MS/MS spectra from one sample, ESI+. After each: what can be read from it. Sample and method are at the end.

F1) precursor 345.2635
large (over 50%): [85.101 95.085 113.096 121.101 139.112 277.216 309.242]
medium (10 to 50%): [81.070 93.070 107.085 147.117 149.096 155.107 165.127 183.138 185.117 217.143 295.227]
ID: Tentatively the lipid FA 18:1;O3 methyl ester (C19H36O5, [M+H]+). tR 608 s.
Peak assignments: 81.070 C6H9+; 85.101 C6H13+; 93.070 C7H9+; 95.085 C7H11+; 107.085 C8H11+; 113.096 C7H13O+; 121.101 C9H13+; 139.112 C9H15O+; 147.117 C11H15+; 149.096 C10H13O+; 155.107 C9H15O2+; 165.127 C11H17O+; 183.138 C11H19O2+; 185.117 C10H17O3+; 217.143 C11H21O4+; 277.216 C18H29O2+; 295.227 C18H31O3+; 309.242 C19H33O3+

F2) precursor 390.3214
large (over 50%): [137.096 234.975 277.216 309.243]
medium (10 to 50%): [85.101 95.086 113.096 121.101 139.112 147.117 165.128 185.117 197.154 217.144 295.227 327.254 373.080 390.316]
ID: Ion formula probably C21H44NO5+. tR 609 s.
Peak assignments: 85.101 C6H13+; 95.086 C7H11+; 113.096 C7H13O+; 121.101 C9H13+; 137.096 C9H13O+; 139.112 C9H15O+; 147.117 C11H15+; 165.128 C11H17O+; 185.117 C10H17O3+; 197.154 C12H21O2+; 217.144 C11H21O4+; 277.216 C18H29O2+; 295.227 C18H31O3+; 309.243 C19H33O3+

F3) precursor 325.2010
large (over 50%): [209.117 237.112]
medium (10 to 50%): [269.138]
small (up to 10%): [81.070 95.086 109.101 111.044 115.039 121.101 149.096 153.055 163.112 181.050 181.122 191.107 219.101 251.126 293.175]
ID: Ion C18H29O5+, likely [M+H]+ of C18H28O5; structure open. tR 611 s.
Peak assignments: 111.044 C6H7O2+; 153.055 C8H9O3+; 181.050 C9H9O4+; 191.107 C12H15O2+; 209.117 C12H17O3+; 237.112 C13H17O4+; 269.138 C14H21O5+; 293.175 C17H25O4+

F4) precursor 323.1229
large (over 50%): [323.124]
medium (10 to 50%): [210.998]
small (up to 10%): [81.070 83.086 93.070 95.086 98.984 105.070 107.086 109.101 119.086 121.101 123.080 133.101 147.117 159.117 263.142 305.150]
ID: Tentative formulas, best first: C11H25NaO7P+ (86% of fragment height). Small ions: 133.101 C10H13+, 123.080 C8H11O+, 121.101 C9H13+, 119.086 C9H11+, 109.101 C8H13+, 107.086 C8H11+, 105.070 C8H9+, 95.086 C7H11+, 93.070 C7H9+, 83.086 C6H11+, 81.070 C6H9+. tR 613 s.

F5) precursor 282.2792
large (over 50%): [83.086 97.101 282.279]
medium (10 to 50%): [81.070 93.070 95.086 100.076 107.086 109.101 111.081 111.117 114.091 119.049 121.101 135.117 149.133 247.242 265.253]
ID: Tentatively the lipid FA 18:1 amide (C18H35NO, [M+H]+). tR 614 s.
Peak assignments: 81.070 C6H9+; 83.086 C6H11+; 93.070 C7H9+; 95.086 C7H11+; 97.101 C7H13+; 100.076 C5H10NO+; 107.086 C8H11+; 109.101 C8H13+; 111.081 C7H11O+; 111.117 C8H15+; 114.091 C6H12NO+; 121.101 C9H13+; 135.117 C10H15+; 149.133 C11H17+; 247.242 C18H31+; 265.253 C18H33O+; 282.279 precursor

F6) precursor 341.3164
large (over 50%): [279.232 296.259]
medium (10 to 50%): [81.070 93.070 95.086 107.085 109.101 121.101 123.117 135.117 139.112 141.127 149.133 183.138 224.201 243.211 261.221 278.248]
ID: Ion formula probably C20H41N2O2+. This ion alone may not settle the call. tR 619 s.
Peak assignments: 81.070 C6H9+; 93.070 C7H9+; 95.086 C7H11+; 107.085 C8H11+; 109.101 C8H13+; 121.101 C9H13+; 123.117 C9H15+; 135.117 C10H15+; 139.112 C9H15O+; 141.127 C9H17O+; 149.133 C11H17+; 183.138 C11H19O2+; 224.201 C14H26NO+; 278.248 C18H32NO+; 296.259 C18H34NO2+

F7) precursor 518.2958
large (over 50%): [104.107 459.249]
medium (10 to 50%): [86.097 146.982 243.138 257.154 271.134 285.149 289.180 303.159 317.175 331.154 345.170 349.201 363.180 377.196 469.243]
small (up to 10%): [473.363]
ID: Ion formula C25H44NO10+; adduct and structure open. tR 619 s.

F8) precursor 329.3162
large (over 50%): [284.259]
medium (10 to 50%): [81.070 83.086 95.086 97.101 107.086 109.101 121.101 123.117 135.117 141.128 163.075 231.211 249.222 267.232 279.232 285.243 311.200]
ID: Losses from the precursor: C2H7N to 284.259. Small ions: 141.128 C9H17O+, 123.117 C9H15+, 121.101 C9H13+, 109.101 C8H13+, 107.086 C8H11+, 97.101 C7H13+, 95.086 C7H11+, 83.086 C6H11+, 81.070 C6H9+. tR 620 s.

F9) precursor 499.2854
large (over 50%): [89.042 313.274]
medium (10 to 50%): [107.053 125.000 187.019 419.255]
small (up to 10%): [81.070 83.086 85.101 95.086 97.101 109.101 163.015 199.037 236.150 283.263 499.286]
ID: Ion formula probably C23H48O7PS+. tR 621 s.
Chance of each structure for C23H47O7PS [M+H]+: CCCCCCCCCCCCCCCC(=O)OCC(O)COP(=O)([O-])OCC[S+](C)C (in silico): 0.18; none of these: 0.82
Peak assignments: 81.070 C6H9+; 89.042 C4H9S+; 95.086 C7H11+; 107.053 C4H11OS+; 109.101 C8H13+; 125.000 C2H6O4P+; 313.274 C19H37O3+; 419.255 C21H40O6P+; 499.286 precursor

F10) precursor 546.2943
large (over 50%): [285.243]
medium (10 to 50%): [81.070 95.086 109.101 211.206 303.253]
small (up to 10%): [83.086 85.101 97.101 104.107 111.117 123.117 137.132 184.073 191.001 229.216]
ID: Tentatively the lipid SQMG 14:0 (C23H44O11S, [M+NH4]+). tR 621 s.
Peak assignments: 81.070 C6H9+; 83.086 C6H11+; 85.101 C6H13+; 95.086 C7H11+; 97.101 C7H13+; 109.101 C8H13+; 123.117 C9H15+; 211.206 C14H27O+; 229.216 C14H29O2+; 285.243 C17H33O3+; 303.253 C17H35O4+

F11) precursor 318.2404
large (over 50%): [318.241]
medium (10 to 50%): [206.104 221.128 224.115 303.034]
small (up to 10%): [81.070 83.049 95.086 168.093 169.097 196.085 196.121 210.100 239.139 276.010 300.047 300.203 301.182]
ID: Ion formula C18H33NNaO2+; adduct and structure open. This ion alone may not settle the call. tR 623 s.

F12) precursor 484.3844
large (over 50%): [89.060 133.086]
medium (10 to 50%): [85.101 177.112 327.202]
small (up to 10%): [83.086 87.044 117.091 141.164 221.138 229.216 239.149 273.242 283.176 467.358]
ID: Tentatively CCCCCCCCCCOCCOCCOCCOCCOCCOCCOCCO or a related isomer (C24H50O8, [M+NH4]+). Likely class: Organooxygen compounds. tR 625 s.
Chance of each structure for C24H50O8 [M+NH4]+: CCCCCCCCCCOCCOCCOCCOCCOCCOCCOCCO: 0.66; none of these: 0.34
Peak assignments: 85.101 C6H13+; 89.060 C4H9O2+; 133.086 C6H13O3+; 177.112 C8H17O4+; 327.202 C14H31O8+; 467.358 C24H51O8+

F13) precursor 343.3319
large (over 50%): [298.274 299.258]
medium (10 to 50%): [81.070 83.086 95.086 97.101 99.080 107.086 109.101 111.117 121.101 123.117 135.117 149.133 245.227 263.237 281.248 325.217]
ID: Losses from the precursor: C2H7N to 298.274. Small ions: 135.117 C10H15+, 123.117 C9H15+, 121.101 C9H13+, 111.117 C8H15+, 109.101 C8H13+, 107.086 C8H11+, 99.080 C6H11O+, 97.101 C7H13+, 95.086 C7H11+, 83.086 C6H11+, 81.070 C6H9+. tR 625 s.

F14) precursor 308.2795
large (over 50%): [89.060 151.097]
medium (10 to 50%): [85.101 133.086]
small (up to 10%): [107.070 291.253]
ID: Tentatively 2-[2-(2-decoxyethoxy)ethoxy]ethanol, CCCCCCCCCCOCCOCCOCCO or a related isomer (C16H34O4, [M+NH4]+). tR 626 s.
Chance of each structure for C16H34O4 [M+NH4]+: 2-[2-(2-decoxyethoxy)ethoxy]ethanol, CCCCCCCCCCOCCOCCOCCO: 0.56; 2-[2-[2-(8-methylnonoxy)ethoxy]ethoxy]ethanol, CC(C)CCCCCCCOCCOCCOCCO: 0.11; none of these: 0.33
Peak assignments: 85.101 C6H13+; 107.070 C4H11O3+; 151.097 C6H15O4+

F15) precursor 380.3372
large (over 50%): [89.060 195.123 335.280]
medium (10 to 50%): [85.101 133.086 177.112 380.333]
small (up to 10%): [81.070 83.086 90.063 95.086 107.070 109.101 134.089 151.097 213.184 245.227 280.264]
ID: Likely 3,6,9,12-Tetraoxatetracosan-1-ol, CCCCCCCCCCCCOCCOCCOCCOCCO or a close isomer (C20H42O5, [M+NH4]+). Likely class: Organooxygen compounds. tR 626 s.
Chance of each structure for C20H42O5 [M+NH4]+: 3,6,9,12-Tetraoxatetracosan-1-ol, CCCCCCCCCCCCOCCOCCOCCOCCO: 0.27; none of these: 0.73
Peak assignments: 81.070 C6H9+; 83.086 C6H11+; 85.101 C6H13+; 95.086 C7H11+; 107.070 C4H11O3+; 109.101 C8H13+; 151.097 C6H15O4+; 195.123 C8H19O5+; 280.264 C18H34NO+; 335.280 C18H39O5+; 380.333 precursor

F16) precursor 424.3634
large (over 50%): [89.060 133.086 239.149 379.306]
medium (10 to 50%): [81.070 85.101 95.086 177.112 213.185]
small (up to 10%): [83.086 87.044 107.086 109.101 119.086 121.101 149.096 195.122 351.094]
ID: Tentatively Laureth-5, CCCCCCCCCCCCOCCOCCOCCOCCOCCO or a related isomer (C22H46O6, [M+NH4]+). Likely class: Organooxygen compounds. tR 626 s.
Chance of each structure for C22H46O6 [M+NH4]+: Laureth-5, CCCCCCCCCCCCOCCOCCOCCOCCOCCO: 0.66; CCCCCCCC(C)CCCOCCOCCOCCOCCOCCO: 0.03; CCCCCCCCC(C)CCOCCOCCOCCOCCOCCO: 0.03; none of these: 0.28
Peak assignments: 81.070 C6H9+; 83.086 C6H11+; 85.101 C6H13+; 87.044 C4H7O2+; 95.086 C7H11+; 107.086 C8H11+; 109.101 C8H13+; 119.086 C9H11+; 121.101 C9H13+; 149.096 C10H13O+; 195.122 C8H19O5+; 213.185 C13H25O2+; 239.149 C10H23O6+; 379.306 C20H43O6+

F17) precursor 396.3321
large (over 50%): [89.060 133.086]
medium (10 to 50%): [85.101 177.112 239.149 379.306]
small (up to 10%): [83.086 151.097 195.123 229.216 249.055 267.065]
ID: Tentatively 2-[2-[2-[2-(2-decoxyethoxy)ethoxy]ethoxy]ethoxy]ethanol, CCCCCCCCCCOCCOCCOCCOCCOCCO or a related isomer (C20H42O6, [M+NH4]+). tR 627 s.
Chance of each structure for C20H42O6 [M+NH4]+: 2-[2-[2-[2-(2-decoxyethoxy)ethoxy]ethoxy]ethoxy]ethanol, CCCCCCCCCCOCCOCCOCCOCCOCCO: 0.51; CCCCC(C)CCCCOCCOCCOCCOCCOCCO: 0.06; CCCCCCC(C)CCOCCOCCOCCOCCOCCO: 0.05; CC(C)CCCCCCCOCCOCCOCCOCCOCCO: 0.04; CCCCCC(C)CCCOCCOCCOCCOCCOCCO: 0.04; none of these: 0.30
Peak assignments: 85.101 C6H13+; 89.060 C4H9O2+; 133.086 C6H13O3+; 151.097 C6H15O4+; 177.112 C8H17O4+; 239.149 C10H23O6+; 379.306 C20H43O6+

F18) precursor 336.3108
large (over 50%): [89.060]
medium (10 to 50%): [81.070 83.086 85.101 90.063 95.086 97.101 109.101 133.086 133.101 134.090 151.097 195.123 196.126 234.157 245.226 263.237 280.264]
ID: Likely Triethylene Glycol Monododecyl Ether, CCCCCCCCCCCCOCCOCCOCCO or a close isomer (C18H38O4, [M+NH4]+). tR 627 s.
Chance of each structure for C18H38O4 [M+NH4]+: Triethylene Glycol Monododecyl Ether, CCCCCCCCCCCCOCCOCCOCCO: 0.73; 2-[2-[2-(3-methylundecoxy)ethoxy]ethoxy]ethanol, CCCCCCCCC(C)CCOCCOCCOCCO: 0.03; none of these: 0.24
Peak assignments: 81.070 C6H9+; 83.086 C6H11+; 85.101 C6H13+; 95.086 C7H11+; 97.101 C7H13+; 109.101 C8H13+; 133.101 C10H13+; 151.097 C6H15O4+

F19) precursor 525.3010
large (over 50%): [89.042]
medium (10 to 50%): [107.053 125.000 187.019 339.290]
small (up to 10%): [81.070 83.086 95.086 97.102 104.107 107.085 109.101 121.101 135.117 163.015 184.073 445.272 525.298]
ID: Tentative formulas, best first: C25H50O7PS+ (97% of fragment height). Small ions: 95.086 C7H11+, 83.086 C6H11+, 81.070 C6H9+. tR 628 s.

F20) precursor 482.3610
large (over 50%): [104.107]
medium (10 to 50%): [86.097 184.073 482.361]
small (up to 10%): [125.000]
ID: Probably LPC O-16:0, C24H52NO6P, as [M+H]+. tR 628 s.
Peak assignments: 86.097 C5H12N+; 104.107 C5H14NO+; 125.000 C2H6O4P+; 184.073 C5H15NO4P+; 482.361 precursor

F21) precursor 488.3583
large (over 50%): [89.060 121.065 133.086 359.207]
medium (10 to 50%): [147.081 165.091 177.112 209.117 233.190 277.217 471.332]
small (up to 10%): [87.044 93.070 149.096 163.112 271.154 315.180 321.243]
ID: Likely CC(C)(C)CC(C)(C)c1ccc(OCCOCCOCCOCCOCCOCCO)cc1 (C26H46O7, [M+NH4]+). Likely class: Benzene and substituted derivatives. tR 629 s.
Chance of each structure for C26H46O7 [M+NH4]+: CC(C)(C)CC(C)(C)c1ccc(OCCOCCOCCOCCOCCOCCO)cc1: 0.78; none of these: 0.22
Peak assignments: 87.044 C4H7O2+; 93.070 C7H9+; 121.065 C8H9O+; 147.081 C10H11O+; 149.096 C10H13O+; 165.091 C10H13O2+; 209.117 C12H17O3+; 233.190 C16H25O+ from *CCOc1ccc(C(C)(C)CC(C)(C)C)cc1; 271.154 C14H23O5+; 315.180 C16H27O6+; 359.207 C18H31O7+ from *c1ccc(OCCOCCOCCOCCOCCOCCO)cc1; 471.332 C26H47O7+

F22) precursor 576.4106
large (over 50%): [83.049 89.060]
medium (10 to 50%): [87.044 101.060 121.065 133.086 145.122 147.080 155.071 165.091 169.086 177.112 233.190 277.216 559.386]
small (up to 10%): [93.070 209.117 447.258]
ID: Tentatively CCCCCCCCc1ccc(OCCOCCOCCOCCOCCOCCOCCOCCO)cc1 or a related isomer (C30H54O9, [M+NH4]+). tR 629 s.
Chance of each structure for C30H54O9 [M+NH4]+: CCCCCCCCc1ccc(OCCOCCOCCOCCOCCOCCOCCOCCO)cc1: 0.09; Anapoe-X-114, CC(C)(C)CC(C)(C)c1ccc(OCCOCCOCCOCCOCCOCCOCCOCCO)cc1: 0.09; none of these: 0.82
Peak assignments: 83.049 C5H7O+; 87.044 C4H7O2+; 89.060 C4H9O2+; 93.070 C7H9+; 101.060 C5H9O2+; 121.065 C8H9O+; 133.086 C6H13O3+; 145.122 C8H17O2+; 147.080 C10H11O+; 155.071 C8H11O3+; 165.091 C10H13O2+; 169.086 C9H13O3+; 177.112 C8H17O4+; 209.117 C12H17O3+; 233.190 C16H25O+; 277.216 C18H29O2+; 447.258 C22H39O9+

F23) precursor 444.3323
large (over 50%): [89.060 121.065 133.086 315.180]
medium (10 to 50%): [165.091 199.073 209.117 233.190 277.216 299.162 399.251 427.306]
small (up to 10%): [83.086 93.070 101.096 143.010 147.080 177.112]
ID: Tentatively CC(C)(C)CC(C)(C)c1ccc(OCCOCCOCCOCCOCCO)cc1 or a related isomer (C24H42O6, [M+NH4]+). Likely class: Benzene and substituted derivatives. tR 630 s.
Chance of each structure for C24H42O6 [M+NH4]+: CC(C)(C)CC(C)(C)c1ccc(OCCOCCOCCOCCOCCO)cc1: 0.35; none of these: 0.65
Peak assignments: 83.086 C6H11+; 93.070 C7H9+; 101.096 C6H13O+; 121.065 C8H9O+; 147.080 C10H11O+; 165.091 C10H13O2+; 209.117 C12H17O3+; 233.190 C16H25O+; 315.180 C16H27O6+; 427.306 C24H43O6+

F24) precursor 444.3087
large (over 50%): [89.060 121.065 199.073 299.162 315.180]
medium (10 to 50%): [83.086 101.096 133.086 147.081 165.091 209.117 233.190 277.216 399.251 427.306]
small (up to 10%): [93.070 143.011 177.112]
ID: Ion formula probably C20H47NO7P+. A better scan would help confirm this. tR 631 s.
Peak assignments: 83.086 C6H11+; 89.060 C4H9O2+; 93.070 C7H9+; 101.096 C6H13O+; 121.065 C8H9O+; 133.086 C6H13O3+; 143.011 C2H8O5P+; 147.081 C10H11O+; 165.091 C10H13O2+; 177.112 C8H17O4+; 199.073 C6H16O5P+; 209.117 C12H17O3+; 233.190 C16H25O+; 277.216 C18H29O2+; 299.162 C12H28O6P+; 399.251 C18H40O7P+

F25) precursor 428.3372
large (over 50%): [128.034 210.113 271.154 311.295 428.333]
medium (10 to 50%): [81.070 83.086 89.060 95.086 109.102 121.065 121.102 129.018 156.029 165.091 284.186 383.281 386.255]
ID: Tentative formulas, best first: C24H46NO5+ (91% of fragment height). If C24H46NO5+: fragments: 311.295 C20H39O2+, 284.186 C15H26NO4+, 271.154 C14H23O5+, 210.113 C11H16NO3+, 165.091 C10H13O2+, 156.029 C6H6NO4+, 129.018 C5H5O4+, 121.102 C9H13+, 121.065 C8H9O+, 109.102 C8H13+, 95.086 C7H11+, 83.086 C6H11+, 81.070 C6H9+. tR 631 s.

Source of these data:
Source given for the study: environmental samples
Acquired on: Q Exactive
Study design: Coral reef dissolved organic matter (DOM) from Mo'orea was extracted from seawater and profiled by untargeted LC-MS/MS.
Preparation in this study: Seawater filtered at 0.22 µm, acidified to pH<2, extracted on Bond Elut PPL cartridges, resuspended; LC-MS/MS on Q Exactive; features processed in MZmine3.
Material: seawater DOM (PPL extract)
Method: Q Exactive LC-MS/MS, PPL extract
Setting: coral reef, Mo'orea
Study: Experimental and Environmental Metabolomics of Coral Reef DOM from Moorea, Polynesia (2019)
